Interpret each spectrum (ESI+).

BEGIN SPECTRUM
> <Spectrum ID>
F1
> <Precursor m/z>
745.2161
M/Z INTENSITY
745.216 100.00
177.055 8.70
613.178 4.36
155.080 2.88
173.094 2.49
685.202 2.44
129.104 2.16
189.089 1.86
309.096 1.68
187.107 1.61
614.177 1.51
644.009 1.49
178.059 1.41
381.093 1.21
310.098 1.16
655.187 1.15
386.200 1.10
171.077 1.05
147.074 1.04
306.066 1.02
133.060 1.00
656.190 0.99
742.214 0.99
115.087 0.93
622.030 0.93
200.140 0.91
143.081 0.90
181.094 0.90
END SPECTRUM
Precursor loses C5H8O4 to 613.178. Fragments with one fitting formula: 171.077 C7H11N2O3+, 115.087 C5H11N2O+. Eluted at 183 s.

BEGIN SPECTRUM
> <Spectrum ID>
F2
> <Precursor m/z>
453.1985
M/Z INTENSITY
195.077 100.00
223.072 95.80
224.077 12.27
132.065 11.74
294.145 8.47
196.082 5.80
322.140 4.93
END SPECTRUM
Ion formula probably C20H29N4O8+. Eluted at 140 s.
Peak assignments: 132.065 = C5H10NO3+; 195.077 = C9H11N2O3+; 223.072 = C10H11N2O4+; 294.145 = C14H20N3O4+; 322.140 = C15H20N3O5+

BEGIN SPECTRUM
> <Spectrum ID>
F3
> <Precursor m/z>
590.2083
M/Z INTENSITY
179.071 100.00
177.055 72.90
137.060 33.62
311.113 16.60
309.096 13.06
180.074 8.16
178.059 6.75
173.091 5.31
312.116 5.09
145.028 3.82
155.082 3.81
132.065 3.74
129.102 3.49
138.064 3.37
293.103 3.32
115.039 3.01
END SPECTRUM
Ion formula probably C25H36NO15+. This ion alone may not settle the call. Eluted at 170 s.
Peak assignments: 137.060 = C8H9O2+; 177.055 = C10H9O3+; 179.071 = C10H11O3+; 309.096 = C15H17O7+; 311.113 = C15H19O7+

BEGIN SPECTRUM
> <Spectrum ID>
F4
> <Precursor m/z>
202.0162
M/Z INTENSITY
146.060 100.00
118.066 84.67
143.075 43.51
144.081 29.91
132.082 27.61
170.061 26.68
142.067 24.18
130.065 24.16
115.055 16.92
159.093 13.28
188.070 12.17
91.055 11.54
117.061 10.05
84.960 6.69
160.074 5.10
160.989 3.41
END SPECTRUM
No confident match or formula. Eluted at 88 s.

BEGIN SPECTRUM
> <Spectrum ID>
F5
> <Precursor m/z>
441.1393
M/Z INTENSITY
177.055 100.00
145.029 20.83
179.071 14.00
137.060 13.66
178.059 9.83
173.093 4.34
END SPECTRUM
Ion formula probably C20H25O11+. Eluted at 185 s.
Peak assignments: 137.060 = C8H9O2+; 145.029 = C9H5O2+; 177.055 = C10H9O3+; 179.071 = C10H11O3+
Possible structures for C20H26O12 [M+H-H2O]+ (probability): COc1cc(C=CC(=O)OC2C(OCC3OC(O)C(O)C3O)OC(CO)C2O)ccc1O (0.07); COc1cc(C=CC(=O)OC2C(OCC(O)C(O)C(O)C=O)OC(CO)C2O)ccc1O (0.05); COc1cc(C=CC(=O)OCC2OC(OC3C(O)COC(O)C3O)C(O)C2O)ccc1O (0.04); COc1cc(C=CC(=O)OCC2OC(O)C(OC3OCC(O)C(O)C3O)C2O)ccc1O (0.04); 2'-(E)-Feruloyl-3-(arabinosylxylose), COc1cc(C=CC(=O)OC2C(OC3C(O)COC(O)C3O)OC(CO)C2O)ccc1O (0.03); not listed (0.77)

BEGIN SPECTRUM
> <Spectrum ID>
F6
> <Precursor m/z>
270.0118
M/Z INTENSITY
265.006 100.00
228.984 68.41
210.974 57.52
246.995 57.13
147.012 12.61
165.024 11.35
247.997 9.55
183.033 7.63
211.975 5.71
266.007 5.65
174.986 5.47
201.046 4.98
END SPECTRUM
Likely metal adduct ion. Eluted at 72 s.

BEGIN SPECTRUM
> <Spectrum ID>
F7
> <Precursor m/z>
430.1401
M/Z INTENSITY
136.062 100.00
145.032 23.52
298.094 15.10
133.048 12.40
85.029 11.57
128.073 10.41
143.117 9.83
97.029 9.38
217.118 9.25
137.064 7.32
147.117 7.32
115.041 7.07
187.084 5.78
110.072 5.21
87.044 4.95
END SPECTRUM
Likely formula C16H23N5O7S ([M+H]+, ion C16H24N5O7S+). This scan alone may not settle the call. Eluted at 147 s.
Peak assignments: 85.029 = C4H5O2+; 87.044 = C4H7O2+; 97.029 = C5H5O2+; 110.072 = C5H8N3+; 136.062 = C5H6N5+; 145.032 = C6H9O2S+; 147.117 = C11H15+; 187.084 = C6H11N4O3+; 217.118 = C9H17N2O4+
Possible structures for C16H23N5O7S [M+H]+ (probability): CSCC1OC(n2cnc3c(NC4OC(CO)C(O)C4O)ncnc32)C(O)C1O (in silico) (0.14); not listed (0.86)

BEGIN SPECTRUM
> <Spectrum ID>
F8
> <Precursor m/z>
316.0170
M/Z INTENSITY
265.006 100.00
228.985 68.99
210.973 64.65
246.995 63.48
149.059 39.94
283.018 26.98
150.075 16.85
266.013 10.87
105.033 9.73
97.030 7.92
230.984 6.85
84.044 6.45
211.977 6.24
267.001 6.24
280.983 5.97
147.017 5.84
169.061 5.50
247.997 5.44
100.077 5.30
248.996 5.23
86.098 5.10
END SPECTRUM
Fragments with one fitting formula: 100.077 C5H10NO+, 84.044 C4H6NO+. Eluted at 74 s.

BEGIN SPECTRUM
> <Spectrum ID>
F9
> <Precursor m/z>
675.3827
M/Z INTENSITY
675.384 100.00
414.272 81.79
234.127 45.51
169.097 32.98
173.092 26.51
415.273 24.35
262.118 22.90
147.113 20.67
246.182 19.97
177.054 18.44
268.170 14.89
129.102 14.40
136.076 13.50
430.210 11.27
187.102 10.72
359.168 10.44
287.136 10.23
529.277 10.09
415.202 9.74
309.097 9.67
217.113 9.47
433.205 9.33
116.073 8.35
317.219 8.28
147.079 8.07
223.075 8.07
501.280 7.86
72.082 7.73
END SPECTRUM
Likely formula C32H50N8O8 ([M+H]+, ion C32H51N8O8+). Class: Carboxylic acids and derivatives. Eluted at 175 s.
Peak assignments: 129.102 = C6H13N2O+; 136.076 = C8H10NO+; 147.113 = C6H15N2O2+; 169.097 = C6H11N5O+•; 173.092 = C7H13N2O3+; 177.054 = C8H7N3O2+•; 223.075 = C15H11O2+; 234.127 = C14H18O3+•; 246.182 = C11H24N3O3+; 268.170 = C18H22NO+; 309.097 = C15H17O7+; 359.168 = C13H23N6O6+; 414.272 = C19H36N5O5+; 415.202 = C23H29NO6+•; 430.210 = C21H28N5O5+; 433.205 = C16H29N6O8+; 501.280 = C20H37N8O7+; 675.384 = precursor
Possible structures for C32H50N8O8 [M+H]+ (probability): CC(NC(=O)C1CCCN1C(=O)C(Cc1ccccc1)NC(=O)C(N)CC(N)=O)C(=O)NC(C(=O)NC(CCCCN)C(=O)O)C(C)C (in silico) (0.22); not listed (0.78)

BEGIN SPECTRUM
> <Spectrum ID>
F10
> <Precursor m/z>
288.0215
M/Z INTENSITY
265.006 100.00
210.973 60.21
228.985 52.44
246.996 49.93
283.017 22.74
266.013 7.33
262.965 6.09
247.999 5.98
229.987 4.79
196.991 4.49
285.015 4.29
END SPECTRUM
Likely metal adduct ion. Eluted at 71 s.

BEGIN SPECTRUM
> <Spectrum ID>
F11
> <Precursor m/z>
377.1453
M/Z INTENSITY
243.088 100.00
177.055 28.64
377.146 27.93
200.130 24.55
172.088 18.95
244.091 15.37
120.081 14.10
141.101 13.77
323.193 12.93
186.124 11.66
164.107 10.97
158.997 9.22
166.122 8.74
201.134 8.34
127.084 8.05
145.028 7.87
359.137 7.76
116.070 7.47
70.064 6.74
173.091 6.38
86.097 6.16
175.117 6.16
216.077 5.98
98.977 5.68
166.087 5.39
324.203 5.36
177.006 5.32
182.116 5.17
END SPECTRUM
Tentatively Riboflavin, Cc1cc2nc3c(=O)[nH]c(=O)nc-3n(CC(O)C(O)C(O)CO)c2cc1C (C17H20N4O6, [M+H]+). Eluted at 183 s.
Peak assignments: 86.097 = C5H12N+; 116.070 = C5H10NO2+; 120.081 = C8H10N+; 145.028 = C9H5O2+; 164.107 = C10H14NO+; 166.087 = C9H12NO2+; 166.122 = C10H16NO+; 172.088 = C10H10N3+; 177.055 = C10H9O3+; 186.124 = C8H16N3O2+; 216.077 = C11H10N3O2+; 359.137 = C17H19N4O5+ (H2O lost); 377.146 = precursor
Possible structures for C17H20N4O6 [M+H]+ (probability): Riboflavin, Cc1cc2nc3c(=O)[nH]c(=O)nc-3n(CC(O)C(O)C(O)CO)c2cc1C (0.58); Cc1ccc2c(nc3c(=O)[nH]c(=O)nc-3n2CC(O)C(O)C(O)CO)c1C (0.07); C=c1nc2c(c(=O)[nH]1)=Nc1cc(C)c(O)cc1N2CC(O)C(O)C(O)CO (0.03); not listed (0.32)

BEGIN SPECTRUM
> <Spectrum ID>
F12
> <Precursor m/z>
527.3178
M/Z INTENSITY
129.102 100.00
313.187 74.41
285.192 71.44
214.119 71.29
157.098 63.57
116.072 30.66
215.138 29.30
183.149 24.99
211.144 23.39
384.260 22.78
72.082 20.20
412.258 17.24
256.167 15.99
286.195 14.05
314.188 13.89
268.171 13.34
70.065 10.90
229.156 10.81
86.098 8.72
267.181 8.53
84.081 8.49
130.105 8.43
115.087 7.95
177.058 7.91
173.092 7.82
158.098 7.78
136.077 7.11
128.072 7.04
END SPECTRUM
Likely formula C24H42N6O7 ([M+H]+, ion C24H43N6O7+). Class: Polypeptides. Eluted at 192 s.
Peak assignments: 70.065 = C4H8N+; 72.082 = C4H10N+; 84.081 = C5H10N+; 115.087 = C5H11N2O+; 116.072 = C5H10NO2+; 128.072 = C6H10NO2+; 129.102 = C6H13N2O+; 157.098 = C7H13N2O2+; 158.098 = C11H12N+; 173.092 = C7H13N2O3+; 183.149 = C10H19N2O+; 214.119 = C9H16N3O3+; 229.156 = C11H21N2O3+; 256.167 = C12H22N3O3+; 268.171 = C18H22NO+; 285.192 = C13H25N4O3+; 313.187 = C14H25N4O4+; 384.260 = C18H34N5O4+; 412.258 = C19H34N5O5+
Possible structures for C24H42N6O7 [M+H]+ (probability): CC(C)C(NC(=O)CN)C(=O)NCC(=O)NC(C(=O)NC(C(=O)N1CCCC1C(=O)O)C(C)C)C(C)C (in silico) (0.15); not listed (0.85)

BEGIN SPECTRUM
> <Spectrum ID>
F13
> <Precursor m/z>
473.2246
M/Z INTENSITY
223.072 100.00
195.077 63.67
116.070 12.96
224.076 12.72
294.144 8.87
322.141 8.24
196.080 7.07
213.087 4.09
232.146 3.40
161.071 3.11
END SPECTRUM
Tentative formulas, best first: C20H33N4O9+ (score 0.10, explains 93%). Fragments with one fitting formula: 116.070 C5H10NO2+. Eluted at 135 s.

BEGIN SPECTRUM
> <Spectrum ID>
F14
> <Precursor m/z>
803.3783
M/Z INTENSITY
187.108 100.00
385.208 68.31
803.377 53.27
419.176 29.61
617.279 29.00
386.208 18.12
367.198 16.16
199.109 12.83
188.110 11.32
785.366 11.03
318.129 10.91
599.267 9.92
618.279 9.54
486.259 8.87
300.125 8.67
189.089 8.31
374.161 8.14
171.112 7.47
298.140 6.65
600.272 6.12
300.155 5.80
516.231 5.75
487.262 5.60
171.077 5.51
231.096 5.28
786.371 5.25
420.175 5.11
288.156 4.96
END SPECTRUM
Ion formula probably C32H60N8NaO10S2+. This ion alone may not settle the call. Eluted at 152 s.
Peak assignments: 171.077 = C7H11N2O3+; 187.108 = C8H15N2O3+; 785.366 = C32H58N8NaO9S2+ (H2O lost); 803.377 = precursor

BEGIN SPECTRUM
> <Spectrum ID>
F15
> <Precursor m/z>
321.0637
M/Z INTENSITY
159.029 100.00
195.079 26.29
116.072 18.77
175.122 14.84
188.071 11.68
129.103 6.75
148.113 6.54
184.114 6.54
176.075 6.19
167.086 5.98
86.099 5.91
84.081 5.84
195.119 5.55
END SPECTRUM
[M+Na]+ of C11H14N4O4S; a weak lead is 5'-Methylthioinosine, CSCC1OC(n2cnc3c(=O)[nH]cnc32)C(O)C1O or something close to it. This scan alone may not settle the call. Eluted at 146 s.
Peak assignments: 84.081 = C5H10N+; 116.072 = C5H10NO2+; 148.113 = C10H14N+; 159.029 = C5H4N4NaO+
Possible structures for C11H14N4O4S [M+Na]+ (probability): 5'-Methylthioinosine, CSCC1OC(n2cnc3c(=O)[nH]cnc32)C(O)C1O (0.14); not listed (0.86)

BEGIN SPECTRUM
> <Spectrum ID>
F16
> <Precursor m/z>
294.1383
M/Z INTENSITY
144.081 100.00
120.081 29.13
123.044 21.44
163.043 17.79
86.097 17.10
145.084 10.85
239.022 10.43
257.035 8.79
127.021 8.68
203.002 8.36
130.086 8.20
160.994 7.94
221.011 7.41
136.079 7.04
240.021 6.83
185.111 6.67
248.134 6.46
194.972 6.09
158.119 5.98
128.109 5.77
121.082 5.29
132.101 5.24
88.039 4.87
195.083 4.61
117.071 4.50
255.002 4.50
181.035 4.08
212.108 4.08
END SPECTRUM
Tentative formulas, best first: C12H24NO5S+ (score 0.51, explains 60%). The first would be C12H23NO5S as [M+H]+. If C12H24NO5S+: fragment formulas: 163.043 C6H11O3S+, 158.119 C8H16NO2+, 144.081 C10H10N+, 136.079 C5H14NOS+, 130.086 C6H12NO2+, 127.021 C6H7OS+, 123.044 C7H7O2+, 120.081 C8H10N+, 117.071 C9H9+, 88.039 C3H6NO2+, 86.097 C5H12N+. Eluted at 142 s.

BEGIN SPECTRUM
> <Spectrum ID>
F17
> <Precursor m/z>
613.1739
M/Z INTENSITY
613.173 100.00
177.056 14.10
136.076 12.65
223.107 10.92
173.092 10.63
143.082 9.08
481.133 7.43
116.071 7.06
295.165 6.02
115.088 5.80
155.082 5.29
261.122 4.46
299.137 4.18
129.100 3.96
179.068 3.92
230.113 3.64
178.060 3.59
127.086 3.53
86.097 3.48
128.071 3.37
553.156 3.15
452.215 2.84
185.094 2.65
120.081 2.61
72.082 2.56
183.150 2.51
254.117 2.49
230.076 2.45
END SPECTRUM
Precursor loses C2H4O2 to 553.156, C5H8O4 to 481.133. Fragments with one fitting formula: 173.092 C7H13N2O3+, 155.082 C7H11N2O2+, 143.082 C6H11N2O2+, 128.071 C6H10NO2+, 120.081 C8H10N+, 116.071 C5H10NO2+, 115.088 C5H11N2O+, 86.097 C5H12N+. Eluted at 188 s.

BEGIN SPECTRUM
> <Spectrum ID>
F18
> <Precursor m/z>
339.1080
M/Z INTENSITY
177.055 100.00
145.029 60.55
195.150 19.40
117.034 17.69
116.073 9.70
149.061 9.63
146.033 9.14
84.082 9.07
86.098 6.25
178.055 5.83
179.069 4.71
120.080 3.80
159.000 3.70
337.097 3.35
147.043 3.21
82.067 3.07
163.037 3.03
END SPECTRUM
Ion formula probably C16H19O8+. This spectrum alone may not be enough to confirm it. Eluted at 187 s.
Peak assignments: 117.034 = C8H5O+; 145.029 = C9H5O2+; 149.061 = C9H9O2+; 177.055 = C10H9O3+

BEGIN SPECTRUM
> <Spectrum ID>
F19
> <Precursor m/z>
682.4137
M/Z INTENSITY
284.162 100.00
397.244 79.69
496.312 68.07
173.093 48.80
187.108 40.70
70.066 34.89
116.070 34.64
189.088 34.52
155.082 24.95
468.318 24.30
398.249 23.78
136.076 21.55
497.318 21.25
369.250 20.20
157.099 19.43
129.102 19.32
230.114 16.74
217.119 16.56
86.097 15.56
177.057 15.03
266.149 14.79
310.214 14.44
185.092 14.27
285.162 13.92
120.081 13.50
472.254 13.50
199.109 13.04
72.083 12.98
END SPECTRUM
Ion formula probably C32H56N7O9+. Eluted at 206 s.
Peak assignments: 70.066 = C4H8N+; 86.097 = C5H12N+; 120.081 = C8H10N+; 136.076 = C8H10NO+; 155.082 = C7H11N2O2+; 173.093 = C7H13N2O3+; 177.057 = C13H7N+•; 185.092 = C8H13N2O3+; 187.108 = C8H15N2O3+; 199.109 = C9H15N2O3+; 217.119 = C9H17N2O4+; 230.114 = C9H16N3O4+; 285.162 = C17H21N2O2+; 310.214 = C16H28N3O3+; 496.312 = C19H42N7O8+; 497.318 = C21H45N4O9+

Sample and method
Species: Acinonyx jubatus
Mass spectrometer: maXis
Sample metadata: treatment: pre-transition diet; material: feces; health: unhealthy (liver necrosis syndrome or other condition)
Dataset: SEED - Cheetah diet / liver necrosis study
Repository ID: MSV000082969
